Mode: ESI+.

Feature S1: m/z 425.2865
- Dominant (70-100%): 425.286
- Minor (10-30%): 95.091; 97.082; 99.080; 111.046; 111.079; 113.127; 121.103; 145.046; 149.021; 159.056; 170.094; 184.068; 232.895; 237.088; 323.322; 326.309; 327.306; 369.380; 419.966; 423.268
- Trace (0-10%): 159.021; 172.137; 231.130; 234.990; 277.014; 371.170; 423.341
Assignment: Tentative composition C22H42NaO6+. Another ion of the same compound would help confirm this. Retention 515 s.

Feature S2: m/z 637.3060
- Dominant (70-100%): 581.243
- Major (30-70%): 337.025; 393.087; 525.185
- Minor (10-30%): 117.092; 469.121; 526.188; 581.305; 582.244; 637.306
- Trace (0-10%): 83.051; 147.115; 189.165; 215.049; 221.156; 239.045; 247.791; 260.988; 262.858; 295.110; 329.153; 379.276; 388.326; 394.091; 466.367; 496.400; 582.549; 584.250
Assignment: Tentative composition C33H51O8P2+. Confidence 0.58. Retention 519 s.
Fragment ions: 117.092 C6H13O2+; 189.165 C14H21+; 221.156 C14H21O2+; 260.988 C12H7O3P2+; 393.087 C15H23O8P2+; 469.121 C21H27O8P2+ loss of C12H24; 525.185 C25H35O8P2+ loss of C8H16; 581.243 C29H43O8P2+ loss of C4H8; 637.306 C33H51O8P2+ precursor
Chance of each structure for C33H50O8P2 [M+H]+: 0.47 CC(C)(C)c1ccc(OP2(=O)OCC3(CO2)COP(=O)(Oc2ccc(C(C)(C)C)cc2C(C)(C)C)OC3)c(C(C)(C)C)c1; 0.53 none of these

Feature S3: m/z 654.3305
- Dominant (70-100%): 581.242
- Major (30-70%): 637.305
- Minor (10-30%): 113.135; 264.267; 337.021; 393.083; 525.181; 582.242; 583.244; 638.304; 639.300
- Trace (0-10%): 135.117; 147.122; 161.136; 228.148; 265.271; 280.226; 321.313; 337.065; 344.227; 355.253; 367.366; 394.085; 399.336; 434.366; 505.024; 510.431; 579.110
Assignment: Losses from the precursor: NH3 to 637.305. Small ions: 135.117 C10H15+. Retention 520 s.

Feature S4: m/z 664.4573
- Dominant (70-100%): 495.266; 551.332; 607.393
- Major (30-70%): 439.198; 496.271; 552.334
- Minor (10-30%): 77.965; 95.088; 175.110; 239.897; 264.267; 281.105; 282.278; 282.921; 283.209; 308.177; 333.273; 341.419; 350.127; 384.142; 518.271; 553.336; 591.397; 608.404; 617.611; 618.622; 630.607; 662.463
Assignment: Composition C42H64O4P+; not identified further. What was isolated is the M+1 isotope of that ion. Retention 521 s.

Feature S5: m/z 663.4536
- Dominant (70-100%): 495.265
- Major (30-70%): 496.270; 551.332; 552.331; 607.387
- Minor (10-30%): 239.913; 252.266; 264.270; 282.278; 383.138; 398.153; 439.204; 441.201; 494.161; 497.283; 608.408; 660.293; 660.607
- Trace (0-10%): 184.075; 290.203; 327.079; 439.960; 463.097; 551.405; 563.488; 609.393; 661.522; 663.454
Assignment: Tentatively Tris(2,4-di-tert-butylphenyl)phosphate, CC(C)(C)c1ccc(OP(=O)(Oc2ccc(C(C)(C)C)cc2C(C)(C)C)Oc2ccc(C(C)(C)C)cc2C(C)(C)C)c(C(C)(C)C)c1 or a related isomer (C42H63O4P, [M+H]+). Confidence 0.57. Retention 522 s.
Fragment ions: 383.138 C22H24O4P+; 439.204 C26H32O4P+; 495.265 C30H40O4P+ loss of C12H24; 497.283 C30H42O4P+ loss of C12H22; 551.332 C34H48O4P+ loss of C8H16; 607.387 C38H56O4P+ loss of C4H8; 663.454 C42H64O4P+ precursor
Chance of each structure for C42H63O4P [M+H]+: 0.43 Tris(2,4-di-tert-butylphenyl)phosphate, CC(C)(C)c1ccc(OP(=O)(Oc2ccc(C(C)(C)C)cc2C(C)(C)C)Oc2ccc(C(C)(C)C)cc2C(C)(C)C)c(C(C)(C)C)c1; 0.11 tris(2,6-ditert-butylphenyl) phosphate, CC(C)(C)c1cccc(C(C)(C)C)c1OP(=O)(Oc1c(C(C)(C)C)cccc1C(C)(C)C)Oc1c(C(C)(C)C)cccc1C(C)(C)C; 0.04 tris(2,5-ditert-butylphenyl) phosphate, CC(C)(C)c1ccc(C(C)(C)C)c(OP(=O)(Oc2cc(C(C)(C)C)ccc2C(C)(C)C)Oc2cc(C(C)(C)C)ccc2C(C)(C)C)c1; 0.03 tris(2,3-ditert-butylphenyl) phosphate, CC(C)(C)c1cccc(OP(=O)(Oc2cccc(C(C)(C)C)c2C(C)(C)C)Oc2cccc(C(C)(C)C)c2C(C)(C)C)c1C(C)(C)C; 0.39 none of these

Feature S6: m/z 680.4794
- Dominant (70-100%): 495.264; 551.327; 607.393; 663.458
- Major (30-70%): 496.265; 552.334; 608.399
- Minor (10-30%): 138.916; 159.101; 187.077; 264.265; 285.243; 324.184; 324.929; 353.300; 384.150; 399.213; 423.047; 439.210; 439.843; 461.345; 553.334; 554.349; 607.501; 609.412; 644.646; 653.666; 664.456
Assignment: Tentative composition C42H67NO4P+. Likely class: Organic phosphoric acids and derivatives. Confidence 0.57. Retention 525 s.
Fragment ions: 495.264 C30H40O4P+ loss of C12H27N; 496.265 C29H39NO4P+ loss of C13H28; 551.327 C34H48O4P+ loss of C8H19N; 607.393 C38H56O4P+ loss of C4H11N; 663.458 C42H64O4P+ loss of NH3

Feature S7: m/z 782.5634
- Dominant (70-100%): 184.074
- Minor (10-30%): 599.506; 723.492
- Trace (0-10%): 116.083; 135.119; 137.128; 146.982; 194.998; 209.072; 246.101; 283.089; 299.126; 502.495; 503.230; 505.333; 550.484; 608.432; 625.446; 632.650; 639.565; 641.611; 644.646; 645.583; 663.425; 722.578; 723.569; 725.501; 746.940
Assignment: Tentative composition C44H81NO8P+. This scan alone may not settle the call. Confidence 0.81. Retention 526 s.
Fragment ions: 502.495 C34H64NO+; 550.484 C34H64NO4+; 599.506 C39H67O4+ loss of C5H14NO4P; 608.432 C31H63NO8P+ loss of C13H18; 645.583 C42H77O4+ loss of C2H4NO4P; 723.492 C41H72O8P+ loss of C3H9N; 723.569 C43H80O6P+ loss of CHNO2

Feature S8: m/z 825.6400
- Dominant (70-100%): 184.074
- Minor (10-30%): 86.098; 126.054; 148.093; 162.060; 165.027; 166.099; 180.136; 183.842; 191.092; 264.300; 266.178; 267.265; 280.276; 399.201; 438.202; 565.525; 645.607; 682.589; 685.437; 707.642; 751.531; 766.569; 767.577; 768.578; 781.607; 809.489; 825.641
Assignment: Tentative composition C45H91N2NaO7P+. Another ion of the same compound would help confirm this. Confidence 0.59. Retention 529 s.
Fragment ions: 126.054 C6H8NO2+; 180.136 C9H19NNaO+; 766.569 C42H82NNaO7P+ loss of C3H9N; 781.607 C44H87NaO7P+ loss of CH4N2; 825.641 C45H91N2NaO7P+ precursor

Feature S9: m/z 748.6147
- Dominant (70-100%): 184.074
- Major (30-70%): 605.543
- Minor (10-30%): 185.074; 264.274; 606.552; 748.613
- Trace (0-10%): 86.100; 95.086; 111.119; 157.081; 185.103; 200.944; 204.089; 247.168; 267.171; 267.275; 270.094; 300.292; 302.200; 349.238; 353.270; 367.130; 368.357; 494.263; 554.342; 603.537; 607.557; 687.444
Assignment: Tentative composition C42H87NO7P+. This scan alone may not settle the call. Confidence 0.73. Retention 532 s.
Fragment ions: 95.086 C7H11+; 184.074 C5H15NO4P+; 247.168 C16H23O2+; 267.171 C12H28O4P+; 300.292 C18H38NO2+; 349.238 C21H33O4+; 353.270 C21H37O4+; 603.537 C39H71O4+ loss of C3H16NO3P; 748.613 C42H87NO7P+ precursor

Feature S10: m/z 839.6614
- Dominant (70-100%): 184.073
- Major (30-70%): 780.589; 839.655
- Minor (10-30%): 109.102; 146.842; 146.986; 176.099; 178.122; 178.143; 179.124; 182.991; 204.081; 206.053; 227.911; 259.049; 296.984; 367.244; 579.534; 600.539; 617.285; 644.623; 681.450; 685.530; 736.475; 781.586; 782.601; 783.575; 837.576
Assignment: Tentatively the lipid PC O-40:5 (C48H88NO7P, [M+NH4]+). This scan alone may not settle the call. Confidence 0.56. Retention 547 s.
Fragment ions: 109.102 C8H13+; 146.986 C4H4O4P+; 178.122 C11H16NO+; 178.143 C8H20NO3+; 184.073 C5H15NO4P+; 204.081 C15H10N+; 685.530 C38H74N2O6P+ loss of C10H18O; 780.589 C45H83NO7P+ loss of C3H9N; 781.586 C44H82N2O7P+ loss of C4H10; 782.601 C45H85NO7P+ loss of C3H7N; 839.655 C48H92N2O7P+ precursor

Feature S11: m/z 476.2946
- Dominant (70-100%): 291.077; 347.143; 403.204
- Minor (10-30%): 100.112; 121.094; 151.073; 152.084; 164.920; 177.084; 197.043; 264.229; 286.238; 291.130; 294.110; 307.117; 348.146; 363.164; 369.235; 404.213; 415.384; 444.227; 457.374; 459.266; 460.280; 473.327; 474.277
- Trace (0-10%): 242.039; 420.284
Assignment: Losses from the precursor: NH3 to 459.266. Small ions: 100.112 C6H14N+. Retention 549 s.

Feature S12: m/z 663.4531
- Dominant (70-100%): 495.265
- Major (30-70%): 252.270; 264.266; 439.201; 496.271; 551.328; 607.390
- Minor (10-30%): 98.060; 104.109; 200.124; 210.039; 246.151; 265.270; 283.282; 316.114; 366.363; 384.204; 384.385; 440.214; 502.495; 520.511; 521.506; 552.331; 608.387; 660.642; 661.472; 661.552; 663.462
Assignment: Tentatively Tris(2,4-di-tert-butylphenyl)phosphate, CC(C)(C)c1ccc(OP(=O)(Oc2ccc(C(C)(C)C)cc2C(C)(C)C)Oc2ccc(C(C)(C)C)cc2C(C)(C)C)c(C(C)(C)C)c1 or a related isomer (C42H63O4P, [M+H]+). Retention 554 s.

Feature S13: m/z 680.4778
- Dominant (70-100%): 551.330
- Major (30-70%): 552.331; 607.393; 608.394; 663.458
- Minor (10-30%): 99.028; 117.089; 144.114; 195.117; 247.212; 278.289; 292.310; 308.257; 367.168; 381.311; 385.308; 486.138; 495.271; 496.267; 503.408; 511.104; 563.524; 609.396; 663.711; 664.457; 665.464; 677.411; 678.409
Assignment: Tentative composition C42H67NO4P+. Another ion of the same compound would help confirm this. Confidence 0.78. Retention 555 s.
Fragment ions: 195.117 C15H15+; 381.311 C20H46O4P+; 551.330 C34H48O4P+ loss of C8H19N; 563.524 C40H67O+ loss of C2NO3P; 607.393 C38H56O4P+ loss of C4H11N; 663.458 C42H64O4P+ loss of NH3

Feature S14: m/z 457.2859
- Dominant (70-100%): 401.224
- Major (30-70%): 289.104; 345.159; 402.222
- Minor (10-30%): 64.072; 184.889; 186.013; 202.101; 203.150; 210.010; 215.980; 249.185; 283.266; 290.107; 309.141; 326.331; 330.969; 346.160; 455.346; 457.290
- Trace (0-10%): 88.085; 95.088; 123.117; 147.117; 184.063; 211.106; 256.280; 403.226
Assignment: Losses from the precursor: C4H8 to 401.224. Small ions: 147.117 C11H15+, 123.117 C9H15+. Retention 557 s.

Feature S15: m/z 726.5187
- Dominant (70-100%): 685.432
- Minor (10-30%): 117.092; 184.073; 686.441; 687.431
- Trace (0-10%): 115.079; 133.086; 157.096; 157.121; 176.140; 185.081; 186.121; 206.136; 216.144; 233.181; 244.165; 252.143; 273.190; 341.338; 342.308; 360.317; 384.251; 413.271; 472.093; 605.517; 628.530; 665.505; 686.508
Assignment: Tentative composition C39H78KNO6P+. Another ion of the same compound would help confirm this. Some main peaks are unassigned, so the spectrum may be mixed. Retention 562 s.

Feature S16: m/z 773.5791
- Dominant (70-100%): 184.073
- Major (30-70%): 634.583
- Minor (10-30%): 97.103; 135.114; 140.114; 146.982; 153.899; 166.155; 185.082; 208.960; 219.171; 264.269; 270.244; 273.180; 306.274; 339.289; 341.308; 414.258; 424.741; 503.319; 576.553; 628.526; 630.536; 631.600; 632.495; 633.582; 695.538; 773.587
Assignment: Tentatively the lipid PC 34:3 (C42H78NO8P, [M+NH4]+). Confidence 0.57. Retention 564 s.
Fragment ions: 184.073 C5H15NO4P+; 185.082 C9H13O4+; 208.960 C3H2N2O7P+; 219.171 C10H23N2O3+; 264.269 C18H34N+; 270.244 C16H32NO2+; 273.180 C13H25N2O4+; 339.289 C21H39O3+; 631.600 C37H79N2O5+ loss of C5H3O3P; 773.587 C42H82N2O8P+ precursor

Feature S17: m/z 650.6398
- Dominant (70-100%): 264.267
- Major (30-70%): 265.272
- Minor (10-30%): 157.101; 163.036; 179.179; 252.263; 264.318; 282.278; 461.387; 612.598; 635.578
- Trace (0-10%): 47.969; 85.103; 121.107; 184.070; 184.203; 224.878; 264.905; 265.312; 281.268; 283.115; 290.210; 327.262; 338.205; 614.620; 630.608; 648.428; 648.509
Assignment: Tentative composition C42H84NO3+. This scan alone may not settle the call. Confidence 0.82. Retention 569 s.
Fragment ions: 157.101 C12H13+; 179.179 C13H23+; 264.267 C18H34N+; 282.278 C18H36NO+; 614.620 C42H80NO+ loss of 2 H2O

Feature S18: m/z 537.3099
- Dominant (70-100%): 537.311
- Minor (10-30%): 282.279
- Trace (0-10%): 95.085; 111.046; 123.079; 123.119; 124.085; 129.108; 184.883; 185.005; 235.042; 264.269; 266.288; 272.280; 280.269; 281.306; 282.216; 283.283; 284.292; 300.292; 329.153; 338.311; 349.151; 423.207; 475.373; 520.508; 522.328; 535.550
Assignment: Tentative composition C31H47NaO4P+. Another ion of the same compound would help confirm this. Retention 572 s.

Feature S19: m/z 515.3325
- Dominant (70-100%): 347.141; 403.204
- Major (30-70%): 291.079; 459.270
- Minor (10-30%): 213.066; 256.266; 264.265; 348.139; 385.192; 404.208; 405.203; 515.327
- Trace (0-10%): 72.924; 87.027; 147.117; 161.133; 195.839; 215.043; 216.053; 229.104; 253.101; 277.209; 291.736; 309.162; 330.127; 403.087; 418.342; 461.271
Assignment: Ion C31H48O4P+, likely [M+H]+ of C31H47O4P; structure open. Confidence 0.81. Retention 573 s.
Fragment ions: 147.117 C11H15+; 161.133 C12H17+; 213.066 C10H14O3P+; 291.079 C15H16O4P+; 309.162 C17H26O3P+; 347.141 C19H24O4P+ loss of C12H24; 385.192 C23H30O3P+ loss of C8H18O; 403.204 C23H32O4P+ loss of C8H16; 459.270 C27H40O4P+ loss of C4H8; 515.327 C31H48O4P+ precursor
Chance of each structure for C31H47O4P [M+H]+: 0.06 CC(=O)CP(=O)(Oc1ccc(C(C)(C)C)cc1C(C)(C)C)Oc1ccc(C(C)(C)C)cc1C(C)(C)C (in silico); 0.06 CC(C)(C)c1cc2c(c(C(C)(C)C)c1)OP(=O)(O)Oc1c(cc(C(C)(C)C)cc1C(C)(C)C)CCC2; 0.88 none of these

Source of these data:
Species named by the depositors: Homo sapiens
MS platform: maXis
Preparation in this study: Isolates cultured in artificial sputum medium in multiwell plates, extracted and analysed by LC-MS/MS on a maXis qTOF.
Medium: artificial sputum medium
Material: culture
Title: CF Strains ASM Media
Tags: Cystic Fibrosis, isolates, pathogen
